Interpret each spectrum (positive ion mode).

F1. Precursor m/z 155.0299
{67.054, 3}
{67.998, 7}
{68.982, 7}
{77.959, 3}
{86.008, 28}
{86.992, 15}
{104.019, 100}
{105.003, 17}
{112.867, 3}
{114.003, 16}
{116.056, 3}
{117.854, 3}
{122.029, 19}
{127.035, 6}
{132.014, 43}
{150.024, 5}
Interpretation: Likely magnesium adduct ion: MgC4H7N2O3+. Retention time: 13.0 min. Energy setting: 35.

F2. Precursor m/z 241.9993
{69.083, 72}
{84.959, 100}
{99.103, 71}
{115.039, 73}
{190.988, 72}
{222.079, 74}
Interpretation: Likely inorganic or metal-containing ion. This scan alone may not settle the call. Retention time: 13.0 min. Energy setting: 35.

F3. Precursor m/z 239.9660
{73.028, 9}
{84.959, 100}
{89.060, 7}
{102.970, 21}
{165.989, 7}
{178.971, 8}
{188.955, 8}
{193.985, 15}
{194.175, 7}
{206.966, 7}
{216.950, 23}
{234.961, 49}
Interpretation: Likely inorganic or metal-containing ion. Retention time: 13.0 min. Energy setting: 35.

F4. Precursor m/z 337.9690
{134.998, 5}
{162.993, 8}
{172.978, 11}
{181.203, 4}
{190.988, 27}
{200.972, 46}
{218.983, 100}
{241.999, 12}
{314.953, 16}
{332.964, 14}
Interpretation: Likely inorganic or metal-containing ion. Retention time: 13.0 min. Energy setting: 35.

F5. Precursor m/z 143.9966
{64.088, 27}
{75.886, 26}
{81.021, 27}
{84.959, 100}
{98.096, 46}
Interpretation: Likely inorganic or metal-containing ion. This scan alone may not settle the call. Retention time: 13.0 min. Energy setting: 35.

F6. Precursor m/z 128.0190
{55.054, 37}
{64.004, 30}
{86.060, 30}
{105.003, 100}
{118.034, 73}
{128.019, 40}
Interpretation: Likely magnesium adduct ion: MgC3H6NO3+. This scan alone may not settle the call. Retention time: 13.0 min. Energy setting: 35.

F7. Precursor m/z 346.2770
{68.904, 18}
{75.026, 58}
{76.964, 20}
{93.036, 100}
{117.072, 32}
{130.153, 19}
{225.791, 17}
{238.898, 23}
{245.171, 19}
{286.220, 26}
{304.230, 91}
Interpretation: Formula candidates: C19H40NO2S+ (score 0.13, explains 59%). Precursor loses C3H6 to 304.230. Retention time: 13.0 min. Energy setting: 35.

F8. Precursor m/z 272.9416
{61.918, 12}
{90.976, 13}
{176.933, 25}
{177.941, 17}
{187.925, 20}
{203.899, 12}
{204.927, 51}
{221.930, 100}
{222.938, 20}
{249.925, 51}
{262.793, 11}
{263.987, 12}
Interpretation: Likely inorganic or metal-containing ion. Retention time: 13.0 min. Energy setting: 35.

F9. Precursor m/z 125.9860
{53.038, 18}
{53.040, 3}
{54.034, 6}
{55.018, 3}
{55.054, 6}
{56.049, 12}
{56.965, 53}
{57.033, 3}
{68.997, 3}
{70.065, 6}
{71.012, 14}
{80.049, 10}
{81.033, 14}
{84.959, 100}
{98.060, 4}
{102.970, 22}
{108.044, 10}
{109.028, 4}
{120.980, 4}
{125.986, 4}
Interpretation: Likely calcium adduct ion: CaC3H4NO2+. The spectrum may be mixed. Retention time: 13.0 min. Energy setting: 35.

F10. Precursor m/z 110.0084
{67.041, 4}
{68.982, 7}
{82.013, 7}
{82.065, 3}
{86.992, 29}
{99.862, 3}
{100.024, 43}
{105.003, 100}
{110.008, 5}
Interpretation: Likely magnesium adduct ion: MgC3H4NO2+. Retention time: 13.0 min. Energy setting: 35.

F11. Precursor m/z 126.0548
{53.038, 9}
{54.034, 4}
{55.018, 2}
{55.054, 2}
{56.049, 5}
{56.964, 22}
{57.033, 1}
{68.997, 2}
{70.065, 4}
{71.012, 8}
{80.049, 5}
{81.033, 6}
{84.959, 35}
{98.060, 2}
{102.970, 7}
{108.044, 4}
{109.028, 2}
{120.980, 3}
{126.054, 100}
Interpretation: Ion C6H8NO2+, likely [M+H]+ of C6H7NO2; structure open. The spectrum may be mixed. Retention time: 13.0 min. Energy setting: 35.

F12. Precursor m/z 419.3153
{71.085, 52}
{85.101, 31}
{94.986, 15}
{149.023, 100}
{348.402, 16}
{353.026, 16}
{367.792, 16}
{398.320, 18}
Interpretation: [M+H]+ of C26H42O4; probably Diisononyl phthalate, CC(C)CCCCCCOC(=O)c1ccccc1C(=O)OCCCCCCC(C)C or a near isomer. Likely class: Benzene and substituted derivatives. Retention time: 13.0 min. Energy setting: 35.
Possible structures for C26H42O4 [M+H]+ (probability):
- Diisononyl phthalate, CC(C)CCCCCCOC(=O)c1ccccc1C(=O)OCCCCCCC(C)C: 0.20
- Bis(3,5,5-trimethylhexyl) phthalate, CC(CCOC(=O)c1ccccc1C(=O)OCCC(C)CC(C)(C)C)CC(C)(C)C: 0.09
- bis(2,4-dimethylheptyl) benzene-1,2-dicarboxylate, CCCC(C)CC(C)COC(=O)c1ccccc1C(=O)OCC(C)CC(C)CCC: 0.05
- Dinonyl phthalate, CCCCCCCCCOC(=O)c1ccccc1C(=O)OCCCCCCCCC: 0.04
- none of these: 0.62
Annotated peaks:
- 71.085: C5H11+
- 85.101: C6H13+
- 149.023: C8H5O3+

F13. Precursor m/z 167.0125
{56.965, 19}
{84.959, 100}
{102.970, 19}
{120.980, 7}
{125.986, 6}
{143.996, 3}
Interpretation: Likely inorganic or metal-containing ion. Retention time: 13.0 min. Energy setting: 35.

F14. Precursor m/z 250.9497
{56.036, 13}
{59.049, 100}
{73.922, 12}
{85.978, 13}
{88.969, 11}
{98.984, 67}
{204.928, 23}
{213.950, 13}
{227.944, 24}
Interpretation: Likely inorganic or metal-containing ion. The spectrum may be mixed. Retention time: 13.0 min. Energy setting: 35.

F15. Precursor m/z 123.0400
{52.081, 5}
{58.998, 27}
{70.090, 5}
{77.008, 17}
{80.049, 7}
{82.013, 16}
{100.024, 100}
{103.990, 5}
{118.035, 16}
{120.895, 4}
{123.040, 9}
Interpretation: Likely magnesium adduct ion: MgC4H7N2O+. This scan alone may not settle the call. Retention time: 13.0 min. Energy setting: 35.

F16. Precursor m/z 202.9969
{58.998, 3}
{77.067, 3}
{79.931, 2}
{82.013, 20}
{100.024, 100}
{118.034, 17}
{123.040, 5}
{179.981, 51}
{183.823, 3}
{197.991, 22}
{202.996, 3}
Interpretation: Likely magnesium adduct ion: MgC4H7N2O4S+. Retention time: 13.0 min. Energy setting: 35.

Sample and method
Species: Homo sapiens
Acquired on: Obitrap ID-X Tribrid
Decomposition stage: Skeletonised
Clinical group: deceased body donor
Method: HILIC, positive ESI, metabolomics
Material: tibial bone
Time: 219 days post-mortem
Data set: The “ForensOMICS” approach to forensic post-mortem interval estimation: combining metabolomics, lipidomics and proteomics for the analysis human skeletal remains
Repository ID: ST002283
